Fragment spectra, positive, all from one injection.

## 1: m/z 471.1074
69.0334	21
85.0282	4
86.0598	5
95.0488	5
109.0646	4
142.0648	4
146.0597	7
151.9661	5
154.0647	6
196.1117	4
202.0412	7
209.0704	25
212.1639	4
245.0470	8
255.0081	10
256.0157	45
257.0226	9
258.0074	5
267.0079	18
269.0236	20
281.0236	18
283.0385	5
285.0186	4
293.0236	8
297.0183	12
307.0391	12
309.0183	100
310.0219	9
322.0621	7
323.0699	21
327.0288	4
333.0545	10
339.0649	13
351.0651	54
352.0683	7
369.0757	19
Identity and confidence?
Reads as metal adduct ion. Confidence 0.58. RT 260 s.

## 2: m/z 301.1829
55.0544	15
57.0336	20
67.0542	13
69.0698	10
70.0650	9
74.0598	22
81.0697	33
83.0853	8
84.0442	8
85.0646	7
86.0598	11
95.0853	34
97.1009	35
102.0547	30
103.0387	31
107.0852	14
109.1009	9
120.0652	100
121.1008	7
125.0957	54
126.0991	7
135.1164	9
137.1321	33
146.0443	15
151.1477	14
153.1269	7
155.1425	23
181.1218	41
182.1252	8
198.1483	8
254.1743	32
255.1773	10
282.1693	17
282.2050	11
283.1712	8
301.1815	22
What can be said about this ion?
Small ions: 155.1425 C10H19O+, 153.1269 C10H17O+, 151.1477 C11H19+, 137.1321 C10H17+, 135.1164 C10H15+, 125.0957 C8H13O+, 121.1008 C9H13+, 120.0652 C4H10NO3+, 109.1009 C8H13+, 107.0852 C8H11+, 103.0387 C4H7O3+, 102.0547 C4H8NO2+, 97.1009 C7H13+, 95.0853 C7H11+, 86.0598 C4H8NO+, 85.0646 C5H9O+, 84.0442 C4H6NO+, 83.0853 C6H11+, 81.0697 C6H9+, 74.0598 C3H8NO+, 70.0650 C4H8N+, 69.0698 C5H9+, 67.0542 C5H7+, 57.0336 C3H5O+, 55.0544 C4H7+. No formula scored well. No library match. RT 259 s.

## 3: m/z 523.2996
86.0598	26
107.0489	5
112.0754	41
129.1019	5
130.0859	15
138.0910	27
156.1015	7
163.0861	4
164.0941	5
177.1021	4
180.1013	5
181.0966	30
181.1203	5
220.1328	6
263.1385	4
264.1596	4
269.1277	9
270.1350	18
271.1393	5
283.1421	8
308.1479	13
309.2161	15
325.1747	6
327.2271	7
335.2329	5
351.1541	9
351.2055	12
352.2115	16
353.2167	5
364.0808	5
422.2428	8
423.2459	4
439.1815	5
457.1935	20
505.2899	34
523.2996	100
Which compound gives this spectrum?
Precursor loses H2O to 505.2899. Small ions: 156.1015 C8H14NO2+, 138.0910 C8H12NO+, 130.0859 C6H12NO2+, 129.1019 C6H13N2O+, 112.0754 C6H10NO+, 107.0489 C7H7O+, 86.0598 C4H8NO+. No formula scored well. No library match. RT 261 s.

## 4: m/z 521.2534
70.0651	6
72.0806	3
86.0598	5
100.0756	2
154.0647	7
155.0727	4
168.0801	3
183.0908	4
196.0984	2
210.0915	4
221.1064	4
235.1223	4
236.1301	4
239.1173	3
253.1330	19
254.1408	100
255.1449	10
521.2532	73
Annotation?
Small ions: 86.0598 C4H8NO+, 70.0651 C4H8N+. Formula candidates: C32H33N4O3+, score 0.35. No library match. RT 274 s.

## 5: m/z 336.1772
70.0641	10	C4H8N+
81.0687	1
86.0588	8	C4H8NO+
87.0428	2
95.0479	2
95.0853	2
107.0853	1
109.0646	6	C7H9O+
109.1009	1
124.0366	8	C4H7NNaO2+
127.0386	5	C6H7O3+
135.0801	2
137.0957	2
138.0523	3
139.0385	3	C7H7O3+ loss of C9H20NNaO2
139.0750	1
147.0800	2
153.0894	1
153.1008	2
181.0853	3	C10H13O3+ loss of C6H14NNaO2
203.1039	11	C11H16NaO2+ loss of C5H11NO3
220.1301	4	C11H19NNaO2+ loss of C5H8O3
238.9710	2
249.1952	2
251.0411	2
266.1747	3	C15H24NO3+ loss of CH3NaO2
293.1255	3
293.1711	4	C15H26NaO4+ loss of HNCO
294.1289	24
294.1656	3
295.1313	5
304.1511	70	C15H23NNaO4+ loss of CH4O
305.1545	6
318.1670	14	C16H25NNaO4+ loss of H2O
319.1558	1
336.1775	100	precursor
What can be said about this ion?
Best ion formula, uncertain: C16H27NNaO5+. This ion alone may not settle the call. Confidence 0.76. RT 257 s.

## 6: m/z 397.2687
69.0698	3
70.0649	2
81.0697	3
86.0598	99	C4H8NO+
87.0631	2
95.0853	3
98.0598	2
99.0802	2
107.0852	2
109.1010	3
125.0958	2
140.0702	3
142.1223	4	C8H16NO+
147.1166	2
152.0702	22	C8H10NO2+
154.1222	100	C9H16NO+
155.1257	6
171.1487	5	C9H19N2O+
181.1218	3
182.1535	3
186.0757	6	C8H12NO4+
198.0756	36	C9H12NO4+ loss of C12H25NO
199.0788	2
200.1276	29	C10H18NO3+ loss of C11H19NO2
215.1019	2
266.1744	12	C15H24NO3+ loss of C6H13NO2
351.2631	27	C20H35N2O3+ loss of CH2O2
352.2664	4
379.2227	5
397.2711	17	precursor
What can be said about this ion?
Best ion formula, uncertain: C21H37N2O5+. Confidence 0.78. RT 257 s.

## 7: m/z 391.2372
81.0698	3
109.0646	100	C7H9O+
110.0678	4
149.0230	11
153.0907	17	C9H13O2+
177.0880	3
207.0986	3
208.1119	3
239.1537	8	C16H19N2+ loss of C9H12O2
391.2375	45	precursor
Annotation?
Best ion formula, uncertain: C25H31N2O2+. Confidence 0.65. RT 269 s.

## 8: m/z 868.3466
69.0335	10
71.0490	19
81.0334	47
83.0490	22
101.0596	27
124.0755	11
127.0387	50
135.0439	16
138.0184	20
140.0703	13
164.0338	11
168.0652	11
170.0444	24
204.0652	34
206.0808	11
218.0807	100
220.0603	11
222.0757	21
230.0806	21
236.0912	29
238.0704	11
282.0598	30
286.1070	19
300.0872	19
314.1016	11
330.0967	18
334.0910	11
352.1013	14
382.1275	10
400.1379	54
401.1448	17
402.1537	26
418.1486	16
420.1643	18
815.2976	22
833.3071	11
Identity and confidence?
Small ions: 170.0444 C7H8NO4+, 168.0652 C8H10NO3+, 140.0703 C7H10NO2+, 127.0387 C6H7O3+, 124.0755 C7H10NO+, 101.0596 C5H9O2+, 83.0490 C5H7O+, 81.0334 C5H5O+, 71.0490 C4H7O+, 69.0335 C4H5O+. No formula scored well. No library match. RT 271 s.

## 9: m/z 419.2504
69.0697	2
70.0650	10	C4H8N+
81.0696	2
86.0598	3	C4H8NO+
86.0961	2
91.0540	3	C7H7+
95.0489	4	C6H7O+
95.0854	2
97.0645	2
107.0854	2
108.0416	2
109.0646	9	C7H9O+
118.0648	3	C8H8N+
135.0794	2
136.0753	3	C8H10NO+
153.0906	4	C9H13O2+
154.0838	2
177.1026	2
177.1374	2
203.1034	2
211.1435	8	C11H19N2O2+
212.0310	2
213.0384	4
220.0576	3	C9H11NNaO4+ loss of C12H25NO
220.1306	3	C11H19NNaO2+ loss of C10H17NO3
222.1098	12	C10H17NNaO3+ loss of C11H19NO2
239.1363	11	C10H20N2NaO3+ loss of C11H16O2
276.1574	2
304.1749	38	C15H25N2NaO3+•
305.1825	63	C15H26N2NaO3+ loss of C6H10O2
306.1861	6
357.2501	23	C20H34N2NaO2+ loss of CH2O3
358.2534	2
375.2604	4	C20H36N2NaO3+ loss of CO2
400.2534	2
419.2518	100	precursor
Annotation?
Likely formula C21H36N2O5 ([M+Na]+, ion C21H36N2NaO5+). Confidence 0.85. RT 260 s.

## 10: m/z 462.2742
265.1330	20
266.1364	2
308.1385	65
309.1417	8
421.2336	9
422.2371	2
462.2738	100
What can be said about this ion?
Formula candidates: C28H36N3O3+, score 0.77. The first would be C28H35N3O3 as [M+H]+. If C28H36N3O3+: fragment formulas: 308.1385 C18H18N3O2+, 265.1330 C17H17N2O+. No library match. RT 270 s.

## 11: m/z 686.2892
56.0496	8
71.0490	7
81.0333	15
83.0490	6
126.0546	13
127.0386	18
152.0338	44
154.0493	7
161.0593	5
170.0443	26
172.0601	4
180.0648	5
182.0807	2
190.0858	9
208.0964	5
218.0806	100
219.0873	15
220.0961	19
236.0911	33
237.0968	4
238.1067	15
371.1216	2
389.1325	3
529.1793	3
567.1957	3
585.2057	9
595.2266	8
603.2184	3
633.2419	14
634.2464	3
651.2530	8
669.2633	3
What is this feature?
Small ions: 170.0443 C7H8NO4+, 154.0493 C7H8NO3+, 127.0386 C6H7O3+, 126.0546 C6H8NO2+, 83.0490 C5H7O+, 81.0333 C5H5O+, 71.0490 C4H7O+, 56.0496 C3H6N+. Formula candidates: C34H44N3O12+, score 0.17. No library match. RT 256 s.

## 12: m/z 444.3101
67.0542	17	C5H7+
70.0651	20	C4H8N+
81.0697	22	C6H9+
85.0647	21	C5H9O+
95.0488	18	C6H7O+
95.0854	26	C7H11+
97.0647	18	C6H9O+
107.0489	27	C7H7O+
107.0852	19	C8H11+
109.0646	100	C7H9O+
111.0802	18	C7H11O+
113.0591	16	C6H9O2+
121.0644	16	C8H9O+
121.1008	16	C9H13+
123.0802	24	C8H11O+
133.1010	19	C10H13+
135.0804	15	C9H11O+
145.1008	16	C11H13+
147.1169	18	C11H15+
153.0907	20	C9H13O2+
159.1164	14	C12H15+
165.0905	34	C10H13O2+
267.1749	16
283.1699	24
285.1841	23	C19H25O2+ loss of C8H17NO2
340.1894	40
382.1866	19
399.2517	40	C25H35O4+ loss of C2H7N
407.2558	41
408.2595	25
409.2725	84	C27H37O3+ loss of H2O + NH3
414.2111	15
425.2632	17
426.2735	15
427.1990	20
427.2832	36	C27H39O4+ loss of NH3
Identity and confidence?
Best ion formula, uncertain: C27H42NO4+. This ion alone may not settle the call. Confidence 0.66. RT 272 s.

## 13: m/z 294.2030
55.0545	1	C4H7+
67.0543	2	C5H7+
69.0698	1	C5H9+
70.0651	1	C4H8N+
81.0698	3	C6H9+
93.0696	1	C7H9+
95.0601	4
95.0853	4	C7H11+ loss of C8H18NNaO3
99.0802	1	C6H11O+ loss of C9H18NNaO2
105.0697	1	C8H9+ loss of C7H20NNaO3
107.0851	2	C8H11+ loss of C7H18NNaO3
109.0645	4	C7H9O+ loss of C8H20NNaO2
109.1010	3	C8H13+ loss of C7H16NNaO3
112.0730	4	C4H11NNaO+ loss of C11H18O2
112.0864	3
119.0852	1	C9H11+ loss of C6H18NNaO3
121.1012	1	C9H13+ loss of C6H16NNaO3
133.1007	1	C10H13+ loss of C5H16NNaO3
134.0597	2
145.1009	2	C11H13+ loss of C4H16NNaO3
146.0232	3
147.1161	1	C11H15+ loss of C4H14NNaO3
149.0957	1	C10H13O+ loss of C5H16NNaO2
154.0497	1
155.0529	1
163.1112	1
176.0702	2
177.0643	1
236.0544	5
237.0583	2
257.0800	1
258.0834	2
275.2000	3
276.1598	1
276.2049	2
294.2025	100	precursor
What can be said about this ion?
Likely formula C15H29NO3 ([M+Na]+, ion C15H29NNaO3+). This ion alone may not settle the call. Confidence 0.90. RT 262 s.

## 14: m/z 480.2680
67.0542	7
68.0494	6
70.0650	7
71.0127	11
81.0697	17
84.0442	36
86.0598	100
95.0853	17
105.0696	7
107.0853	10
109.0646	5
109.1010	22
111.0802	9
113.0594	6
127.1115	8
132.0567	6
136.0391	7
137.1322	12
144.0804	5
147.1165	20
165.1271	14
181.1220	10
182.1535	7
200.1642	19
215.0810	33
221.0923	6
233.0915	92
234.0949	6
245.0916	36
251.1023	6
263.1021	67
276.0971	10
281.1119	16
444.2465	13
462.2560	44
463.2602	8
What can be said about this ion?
Precursor loses 2 H2O to 444.2465. Small ions: 165.1271 C11H17O+, 147.1165 C11H15+, 144.0804 C10H10N+, 137.1322 C10H17+, 127.1115 C8H15O+, 113.0594 C6H9O2+, 111.0802 C7H11O+, 109.1010 C8H13+, 109.0646 C7H9O+, 107.0853 C8H11+, 105.0696 C8H9+, 95.0853 C7H11+, 86.0598 C4H8NO+, 84.0442 C4H6NO+, 81.0697 C6H9+, 71.0127 C3H3O2+, 70.0650 C4H8N+, 68.0494 C4H6N+, 67.0542 C5H7+. Formula candidates: C24H38N3O7+, score 0.27. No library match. RT 272 s.

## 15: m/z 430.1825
70.0651	2
81.0697	2
86.0598	2
95.0489	3
95.0854	2
109.0645	5	C7H9O+
111.0260	2
121.0644	2
128.0702	9	C6H10NO2+
135.0801	20	C9H11O+
139.0390	2
139.0751	3
150.0523	12	C6H9NNaO2+
153.0521	3
161.1322	2
166.0471	4
169.0462	3
170.1173	3
176.1065	5	C11H14NO+
180.1014	36	C10H14NO2+
182.1170	3
196.0966	4
214.1066	11	C10H16NO4+
220.0962	4	C12H14NO3+
242.0784	2
262.1430	7	C15H20NO3+ loss of C6H9NaO4
284.1250	100	C15H19NNaO3+ loss of C6H10O4
285.1284	9
300.1194	3
411.2040	2
412.2844	9
430.1809	59	precursor
Identity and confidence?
Likely formula C21H29NO7 ([M+Na]+, ion C21H29NNaO7+). Confidence 0.78. RT 255 s.

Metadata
Source given for the study: Alternaria
Instrument: Q Exactive
Study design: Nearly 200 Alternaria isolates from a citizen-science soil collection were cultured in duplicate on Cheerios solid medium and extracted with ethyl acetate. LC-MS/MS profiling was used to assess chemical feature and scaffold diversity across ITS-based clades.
Time: 3 weeks
Extract: ethyl acetate
Material: fungal culture extract
Method: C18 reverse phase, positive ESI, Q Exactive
Project: Chemical and Genetic Fungal Diversity
Keywords: LCMS, ALTERNARIA
